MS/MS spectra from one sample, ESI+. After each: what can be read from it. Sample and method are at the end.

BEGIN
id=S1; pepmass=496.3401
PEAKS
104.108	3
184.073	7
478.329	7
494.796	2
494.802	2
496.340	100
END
Tentative composition C24H51NO7P+. This scan alone may not settle the call. Retention time: 2.9 min.

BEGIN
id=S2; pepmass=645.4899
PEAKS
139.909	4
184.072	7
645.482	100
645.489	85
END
Probably SM 30:2;O2, C35H69N2O6P, as [M+H]+. This scan alone may not settle the call. Retention time: 5.4 min.
Fragment ions: 184.072 = C5H15NO4P+; 645.489 = C35H70N2O6P+ precursor

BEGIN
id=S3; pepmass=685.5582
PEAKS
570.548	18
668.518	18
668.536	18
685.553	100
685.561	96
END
Likely inorganic or metal-containing ion. Retention time: 10.7 min.

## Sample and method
Organism: Homo sapiens
Preparation in this study: Plasma lipid extraction; UPLC (ACQUITY H-Class) coupled to TripleTOF 5600 mass spectrometer.
This injection: clinical group: healthy control; material: plasma
Study: Comparable plasma lipid changes in patients with high-grade cervical intraepithelial neoplasia and patients with cervical cancer
